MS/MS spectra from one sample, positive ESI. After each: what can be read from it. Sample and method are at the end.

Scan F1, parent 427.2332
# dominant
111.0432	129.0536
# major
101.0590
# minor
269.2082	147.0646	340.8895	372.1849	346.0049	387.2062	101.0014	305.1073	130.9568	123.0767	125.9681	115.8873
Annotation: Ranked ion formulas (unconfirmed): C20H35N4O4S+ (score 0.15, explains 60%). Small ions: 129.0536 C6H9O3+, 111.0432 C6H7O2+, 101.0590 C5H9O2+. It comes off at 9.8 min.

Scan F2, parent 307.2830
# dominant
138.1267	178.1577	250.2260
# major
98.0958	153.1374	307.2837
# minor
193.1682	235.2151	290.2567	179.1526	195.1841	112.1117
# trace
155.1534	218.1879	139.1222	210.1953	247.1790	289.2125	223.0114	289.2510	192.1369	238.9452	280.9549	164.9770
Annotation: [M+H]+ of C18H34N4; a weak lead is CCC1CC(=NN=C2CC(C)(C)NC(C)(C)C2)CC(C)(C)N1 or something close to it. It comes off at 10.3 min.
Fragment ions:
- 307.2837 C18H35N4+ (precursor)
- 290.2567 C18H32N3+ (loss of NH3)
- 250.2260 C15H28N3+ (loss of C3H7N)
- 235.2151 C15H27N2+ (loss of C3H8N2)
- 195.1841 C12H23N2+
- 193.1682 C12H21N2+
- 179.1526 C11H19N2+
- 178.1577 C12H20N+
- 153.1374 C9H17N2+
- 138.1267 C9H16N+
- 112.1117 C7H14N+
- 98.0958 C6H12N+
Chance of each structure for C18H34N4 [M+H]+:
- CC1(C)CC(=NN=C2CC(C)(C)NC(C)(C)C2)CC(C)(C)N1, p=22%
- CCC1CC(=NN=C2CC(C)(C)NC(C)(C)C2)CC(C)(C)N1, p=9%
- none of these, p=69%

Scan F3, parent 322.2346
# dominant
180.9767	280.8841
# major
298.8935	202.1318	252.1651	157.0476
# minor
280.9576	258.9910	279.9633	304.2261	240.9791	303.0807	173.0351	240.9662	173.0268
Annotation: Tentative composition C19H32NO3+. This scan alone may not settle the call. Much of the strong signal is not assigned to this ion. It comes off at 10.4 min.

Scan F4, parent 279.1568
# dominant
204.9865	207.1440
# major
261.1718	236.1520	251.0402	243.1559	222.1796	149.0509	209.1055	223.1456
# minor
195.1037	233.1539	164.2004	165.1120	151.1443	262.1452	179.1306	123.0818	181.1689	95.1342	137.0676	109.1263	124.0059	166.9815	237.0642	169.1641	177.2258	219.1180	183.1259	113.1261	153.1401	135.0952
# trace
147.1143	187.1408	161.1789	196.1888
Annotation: Ion formula C16H23O4+; adduct and structure open. This scan alone may not settle the call. Much of the strong signal is not assigned to this ion. It comes off at 10.5 min.

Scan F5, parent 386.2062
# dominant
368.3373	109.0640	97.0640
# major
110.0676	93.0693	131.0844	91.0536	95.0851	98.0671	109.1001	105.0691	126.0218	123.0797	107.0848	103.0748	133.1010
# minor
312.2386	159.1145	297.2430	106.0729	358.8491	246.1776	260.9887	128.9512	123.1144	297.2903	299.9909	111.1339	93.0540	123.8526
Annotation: Small ions: 131.0844 C10H11+, 123.0797 C8H11O+, 109.1001 C8H13+, 109.0640 C7H9O+, 107.0848 C8H11+, 105.0691 C8H9+, 103.0748 C5H11O2+, 97.0640 C6H9O+, 95.0851 C7H11+, 93.0693 C7H9+, 93.0540 C3H9O3+, 91.0536 C7H7+. Commonly read as 91.0536 (benzyl or tropylium), though other structures fit. It comes off at 10.5 min.

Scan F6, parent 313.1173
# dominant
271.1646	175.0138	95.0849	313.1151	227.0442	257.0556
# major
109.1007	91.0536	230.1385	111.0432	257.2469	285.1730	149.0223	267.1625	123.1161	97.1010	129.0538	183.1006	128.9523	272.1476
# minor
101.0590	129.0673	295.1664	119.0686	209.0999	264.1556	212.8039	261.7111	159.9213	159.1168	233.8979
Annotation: Neutral losses: C4H8 to 257.0556. Small ions: 129.0538 C6H9O3+, 123.1161 C9H15+, 111.0432 C6H7O2+, 109.1007 C8H13+, 101.0590 C5H9O2+, 95.0849 C7H11+, 91.0536 C7H7+. Commonly read as 91.0536 (benzyl or tropylium), though other structures fit. It comes off at 10.6 min.

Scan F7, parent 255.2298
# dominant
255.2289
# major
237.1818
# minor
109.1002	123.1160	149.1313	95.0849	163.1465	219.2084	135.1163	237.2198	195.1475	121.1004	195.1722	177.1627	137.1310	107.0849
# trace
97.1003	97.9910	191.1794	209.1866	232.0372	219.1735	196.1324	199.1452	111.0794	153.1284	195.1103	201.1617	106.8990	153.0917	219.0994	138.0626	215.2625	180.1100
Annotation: Ion formula C16H31O2+; adduct and structure open. It comes off at 10.7 min.
Fragment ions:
- 255.2289 C16H31O2+ (precursor)
- 237.2198 C16H29O+ (loss of H2O)
- 219.2084 C16H27+ (loss of 2 H2O)
- 195.1722 C13H23O+ (loss of C3H8O)
- 177.1627 C13H21+ (loss of C3H10O2)
- 137.1310 C10H17+
- 135.1163 C10H15+
- 123.1160 C9H15+
- 121.1004 C9H13+
- 111.0794 C7H11O+
- 109.1002 C8H13+
- 107.0849 C8H11+
- 97.1003 C7H13+
- 95.0849 C7H11+

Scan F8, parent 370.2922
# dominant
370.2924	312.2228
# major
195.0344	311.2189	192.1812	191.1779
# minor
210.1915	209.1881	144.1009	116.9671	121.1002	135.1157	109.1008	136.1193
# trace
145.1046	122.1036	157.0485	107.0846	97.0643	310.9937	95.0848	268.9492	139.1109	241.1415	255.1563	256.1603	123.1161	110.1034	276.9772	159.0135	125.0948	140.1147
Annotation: Tentative composition C21H40NO4+. It comes off at 10.8 min.

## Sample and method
Species: Mus musculus
Method: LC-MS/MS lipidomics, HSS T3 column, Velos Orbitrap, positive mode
Strain: C57BL/6J
Material: lung
Data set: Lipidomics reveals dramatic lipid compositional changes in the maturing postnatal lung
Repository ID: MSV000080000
